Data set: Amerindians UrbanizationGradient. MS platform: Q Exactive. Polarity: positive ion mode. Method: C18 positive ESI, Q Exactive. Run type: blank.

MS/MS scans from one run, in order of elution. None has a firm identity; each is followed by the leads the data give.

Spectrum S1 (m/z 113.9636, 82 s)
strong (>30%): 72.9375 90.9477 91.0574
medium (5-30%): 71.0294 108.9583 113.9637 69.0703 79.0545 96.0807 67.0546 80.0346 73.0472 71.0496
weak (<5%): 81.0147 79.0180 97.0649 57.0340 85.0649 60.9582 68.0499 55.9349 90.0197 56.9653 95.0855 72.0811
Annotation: Likely iron adduct ion: FeC2H4NO+. (p = 0.97)

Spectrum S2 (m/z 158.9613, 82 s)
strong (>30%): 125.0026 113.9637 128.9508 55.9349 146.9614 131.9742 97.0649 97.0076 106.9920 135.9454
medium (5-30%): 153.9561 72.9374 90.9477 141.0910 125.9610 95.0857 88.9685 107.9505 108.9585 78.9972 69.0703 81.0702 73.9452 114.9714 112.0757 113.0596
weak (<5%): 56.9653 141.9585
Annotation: Likely inorganic or metal-containing ion. (p = 0.80)

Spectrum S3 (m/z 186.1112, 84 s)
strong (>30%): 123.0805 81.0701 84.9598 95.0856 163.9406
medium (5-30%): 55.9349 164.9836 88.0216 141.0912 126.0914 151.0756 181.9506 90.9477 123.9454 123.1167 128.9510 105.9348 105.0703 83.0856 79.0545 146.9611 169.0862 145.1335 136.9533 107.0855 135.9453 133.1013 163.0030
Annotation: Best ion formula, uncertain: C9H16NO3+. (p = 0.69).
Peaks:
- m/z 169.0862 C9H13O3+
- m/z 151.0756 C9H11O2+
- m/z 141.0912 C8H13O2+
- m/z 126.0914 C7H12NO+
- m/z 123.0805 C8H11O+
- m/z 107.0855 C8H11+
- m/z 105.0703 C8H9+
- m/z 95.0856 C7H11+
- m/z 83.0856 C6H11+
- m/z 81.0701 C6H9+
- m/z 79.0545 C6H7+

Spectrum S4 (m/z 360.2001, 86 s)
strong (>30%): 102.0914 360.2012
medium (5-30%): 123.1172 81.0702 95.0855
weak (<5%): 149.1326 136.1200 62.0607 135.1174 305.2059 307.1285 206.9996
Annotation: Ion C17H30NO7+, likely [M+H]+ of C17H29NO7; structure open. (p = 0.90).
Peaks:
- m/z 360.2012 C17H30NO7+ precursor
- m/z 149.1326 C11H17+
- m/z 123.1172 C9H15+
- m/z 102.0914 C5H12NO+
- m/z 95.0855 C7H11+
- m/z 81.0702 C6H9+
Candidates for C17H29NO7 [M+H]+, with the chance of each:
- CC1(C)CC(OC(=O)CC(CC(=O)O)C(=O)O)CC(C)(C)N1CCO (in silico) 0.13
- not listed 0.87

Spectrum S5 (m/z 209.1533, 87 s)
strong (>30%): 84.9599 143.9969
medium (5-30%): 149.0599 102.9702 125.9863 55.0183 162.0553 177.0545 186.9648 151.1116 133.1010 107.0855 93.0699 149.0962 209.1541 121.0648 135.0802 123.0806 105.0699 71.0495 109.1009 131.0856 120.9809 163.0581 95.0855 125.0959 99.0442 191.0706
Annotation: Best ion formula, uncertain: C13H21O2+. Much of the strong signal is not assigned to this ion.

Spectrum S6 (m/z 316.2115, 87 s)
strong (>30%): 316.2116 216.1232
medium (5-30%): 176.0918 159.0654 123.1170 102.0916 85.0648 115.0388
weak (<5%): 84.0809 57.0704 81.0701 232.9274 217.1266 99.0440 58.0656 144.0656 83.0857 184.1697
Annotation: [M+H]+ of C16H29NO5; best candidate, uncertain: COC(=O)CCC(=O)OCCN1C(C)(C)CC(O)CC1(C)C. (p = 0.65).
Peaks:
- m/z 316.2116 C16H30NO5+ precursor
- m/z 216.1232 C10H18NO4+
- m/z 176.0918 C7H14NO4+
- m/z 159.0654 C7H11O4+
- m/z 123.1170 C9H15+
- m/z 115.0388 C5H7O3+
- m/z 102.0916 C5H12NO+
- m/z 99.0440 C5H7O2+
- m/z 85.0648 C5H9O+
- m/z 84.0809 C5H10N+
- m/z 81.0701 C6H9+
- m/z 57.0704 C4H9+
Candidates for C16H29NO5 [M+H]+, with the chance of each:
- COC(=O)CCC(=O)OCCN1C(C)(C)CC(O)CC1(C)C 0.65
- C=C(CC(=O)OC)OOCCN1C(C)(C)CC(O)CC1(C)C 0.06
- COC(=O)CCC(=O)OCCN1C(C)(C)CCC(O)C1(C)C 0.03
- not listed 0.26

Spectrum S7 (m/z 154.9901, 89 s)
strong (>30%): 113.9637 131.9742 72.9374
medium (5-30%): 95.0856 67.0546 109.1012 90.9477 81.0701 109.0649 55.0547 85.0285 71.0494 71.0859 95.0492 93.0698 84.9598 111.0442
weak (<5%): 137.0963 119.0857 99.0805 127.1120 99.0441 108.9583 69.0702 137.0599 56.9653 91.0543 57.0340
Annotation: Likely iron adduct ion: FeC4H7N2O+. (p = 0.95)

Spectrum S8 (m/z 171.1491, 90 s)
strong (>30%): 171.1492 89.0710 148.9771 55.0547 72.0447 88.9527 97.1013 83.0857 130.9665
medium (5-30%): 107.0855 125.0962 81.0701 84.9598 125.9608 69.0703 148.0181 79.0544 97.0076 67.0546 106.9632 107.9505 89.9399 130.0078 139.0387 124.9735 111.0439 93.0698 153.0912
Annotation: Ion C9H19N2O+, likely [M+H]+ of C9H18N2O; structure open. (p = 0.87).
Peaks:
- m/z 171.1492 C9H19N2O+ precursor
- m/z 125.0962 C8H13O+
- m/z 107.0855 C8H11+
- m/z 97.1013 C7H13+
- m/z 93.0698 C7H9+
- m/z 89.0710 C3H9N2O+
- m/z 83.0857 C6H11+
- m/z 81.0701 C6H9+
- m/z 79.0544 C6H7+
- m/z 72.0447 C3H6NO+
- m/z 69.0703 C5H9+
- m/z 67.0546 C5H7+
- m/z 55.0547 C4H7+
Candidates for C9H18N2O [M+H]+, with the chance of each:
- 3-Cyclohexyl-1,1-dimethylurea, CN(C)C(=O)NC1CCCCC1 0.11
- not listed 0.89

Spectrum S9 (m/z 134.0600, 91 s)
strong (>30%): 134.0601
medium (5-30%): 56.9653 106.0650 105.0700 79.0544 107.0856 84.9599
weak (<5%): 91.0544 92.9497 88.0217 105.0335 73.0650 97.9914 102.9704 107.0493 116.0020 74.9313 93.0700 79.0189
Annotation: Ion formula C8H8NO+; adduct and structure open.

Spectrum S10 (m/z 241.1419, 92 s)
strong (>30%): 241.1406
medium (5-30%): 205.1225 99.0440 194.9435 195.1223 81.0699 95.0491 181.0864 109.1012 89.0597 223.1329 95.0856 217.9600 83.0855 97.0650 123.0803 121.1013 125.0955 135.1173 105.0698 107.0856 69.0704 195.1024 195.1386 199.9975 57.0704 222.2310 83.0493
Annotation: Neutral losses: H2O to 223.1329, C5H8O4 to 109.1012. By mass alone: 135.1173 C10H15+, 121.1013 C9H13+, 109.1012 C8H13+, 107.0856 C8H11+, 105.0698 C8H9+, 95.0856 C7H11+, 89.0597 C4H9O2+, 83.0855 C6H11+, 81.0699 C6H9+, 69.0704 C5H9+, 57.0704 C4H9+. Possible markers: 89.0597 (polyethylene glycol unit).

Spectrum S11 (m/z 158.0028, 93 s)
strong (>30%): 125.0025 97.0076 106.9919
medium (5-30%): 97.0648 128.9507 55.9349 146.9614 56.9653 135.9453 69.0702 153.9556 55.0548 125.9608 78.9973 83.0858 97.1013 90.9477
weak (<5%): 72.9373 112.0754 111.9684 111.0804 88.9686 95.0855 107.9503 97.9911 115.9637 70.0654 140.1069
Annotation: Unknown.

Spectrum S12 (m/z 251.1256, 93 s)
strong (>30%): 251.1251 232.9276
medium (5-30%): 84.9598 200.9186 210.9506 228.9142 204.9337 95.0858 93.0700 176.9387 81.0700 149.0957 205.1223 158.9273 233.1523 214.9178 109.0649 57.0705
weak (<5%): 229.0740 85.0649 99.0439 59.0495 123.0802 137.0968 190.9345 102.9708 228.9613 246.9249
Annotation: Best ion formula, uncertain: C12H20NaO4+. Another ion of the same compound would help confirm this.

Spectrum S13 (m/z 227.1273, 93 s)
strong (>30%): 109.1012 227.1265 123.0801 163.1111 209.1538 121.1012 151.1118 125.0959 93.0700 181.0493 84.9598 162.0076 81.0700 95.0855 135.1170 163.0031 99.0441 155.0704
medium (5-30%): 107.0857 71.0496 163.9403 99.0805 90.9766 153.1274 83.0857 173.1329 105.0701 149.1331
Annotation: Ion C12H19O4+, likely [M+H]+ of C12H18O4; structure open. (p = 0.85).
Peaks:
- m/z 227.1265 C12H19O4+ precursor
- m/z 163.1111 C11H15O+
- m/z 155.0704 C8H11O3+
- m/z 153.1274 C10H17O+
- m/z 151.1118 C10H15O+
- m/z 149.1331 C11H17+
- m/z 135.1170 C10H15+
- m/z 125.0959 C8H13O+
- m/z 123.0801 C8H11O+
- m/z 121.1012 C9H13+
- m/z 109.1012 C8H13+
- m/z 107.0857 C8H11+
- m/z 105.0701 C8H9+
- m/z 99.0805 C6H11O+
- m/z 99.0441 C5H7O2+
- m/z 95.0855 C7H11+
- m/z 93.0700 C7H9+
- m/z 83.0857 C6H11+
- m/z 81.0700 C6H9+
- m/z 71.0496 C4H7O+

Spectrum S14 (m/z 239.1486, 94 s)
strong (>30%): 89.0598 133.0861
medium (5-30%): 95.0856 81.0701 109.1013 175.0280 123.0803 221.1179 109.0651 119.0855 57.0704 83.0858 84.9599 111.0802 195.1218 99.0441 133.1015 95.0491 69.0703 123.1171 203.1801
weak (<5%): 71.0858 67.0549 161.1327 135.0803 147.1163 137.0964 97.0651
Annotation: [M+H]+ of C10H22O6; best candidate, uncertain: pentaethylene glycol, OCCOCCOCCOCCOCCO. A better scan would help confirm this. (p = 0.50).
Peaks:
- m/z 195.1218 C8H19O5+
- m/z 135.0803 C9H11O+
- m/z 133.0861 C6H13O3+
- m/z 123.1171 C9H15+
- m/z 123.0803 C8H11O+
- m/z 119.0855 C9H11+
- m/z 111.0802 C7H11O+
- m/z 109.1013 C8H13+
- m/z 109.0651 C7H9O+
- m/z 99.0441 C5H7O2+
- m/z 95.0856 C7H11+
- m/z 95.0491 C6H7O+
- m/z 89.0598 C4H9O2+
- m/z 83.0858 C6H11+
- m/z 81.0701 C6H9+
- m/z 71.0858 C5H11+
- m/z 69.0703 C5H9+
- m/z 67.0549 C5H7+
- m/z 57.0704 C4H9+
Candidates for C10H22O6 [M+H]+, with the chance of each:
- pentaethylene glycol, OCCOCCOCCOCCOCCO 0.50
- 2-[1-[1-[1-(2-hydroxyethoxy)ethoxy]ethoxy]ethoxy]ethanol, CC(OCCO)OC(C)OC(C)OCCO 0.08
- not listed 0.42

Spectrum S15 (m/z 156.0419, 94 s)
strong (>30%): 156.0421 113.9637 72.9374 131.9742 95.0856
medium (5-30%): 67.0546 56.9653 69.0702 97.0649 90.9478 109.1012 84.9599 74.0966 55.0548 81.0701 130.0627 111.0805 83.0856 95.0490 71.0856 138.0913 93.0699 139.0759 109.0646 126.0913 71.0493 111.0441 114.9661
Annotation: Ion formula C8H7NNaO+; adduct and structure open. Another ion of the same compound would help confirm this. Much of the strong signal is not assigned to this ion.

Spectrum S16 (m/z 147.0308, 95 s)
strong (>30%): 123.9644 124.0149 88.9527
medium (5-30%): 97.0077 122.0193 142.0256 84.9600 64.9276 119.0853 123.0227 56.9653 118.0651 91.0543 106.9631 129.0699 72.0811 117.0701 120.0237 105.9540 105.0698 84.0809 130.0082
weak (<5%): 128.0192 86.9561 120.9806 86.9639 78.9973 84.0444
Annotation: Unassigned.

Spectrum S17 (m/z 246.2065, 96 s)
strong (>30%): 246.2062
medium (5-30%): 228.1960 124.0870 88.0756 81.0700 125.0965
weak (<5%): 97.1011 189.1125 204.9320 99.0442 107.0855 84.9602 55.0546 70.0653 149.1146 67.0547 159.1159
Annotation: Best ion formula, uncertain: C13H28NO3+. (p = 0.87).
Peaks:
- m/z 246.2062 C13H28NO3+ precursor
- m/z 228.1960 C13H26NO2+
- m/z 125.0965 C8H13O+
- m/z 107.0855 C8H11+
- m/z 99.0442 C5H7O2+
- m/z 97.1011 C7H13+
- m/z 88.0756 C4H10NO+
- m/z 81.0700 C6H9+
- m/z 70.0653 C4H8N+
- m/z 67.0547 C5H7+
- m/z 55.0546 C4H7+

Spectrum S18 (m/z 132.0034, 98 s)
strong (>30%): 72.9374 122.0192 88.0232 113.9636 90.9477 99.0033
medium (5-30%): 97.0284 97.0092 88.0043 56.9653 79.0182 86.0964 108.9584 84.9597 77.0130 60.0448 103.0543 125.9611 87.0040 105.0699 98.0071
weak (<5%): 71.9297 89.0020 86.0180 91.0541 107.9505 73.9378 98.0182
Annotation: No confident match or formula.

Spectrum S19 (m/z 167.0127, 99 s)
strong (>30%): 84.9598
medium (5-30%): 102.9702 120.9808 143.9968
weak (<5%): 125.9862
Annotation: Likely calcium adduct ion: CaC5H7N2O2+. (p = 0.89)
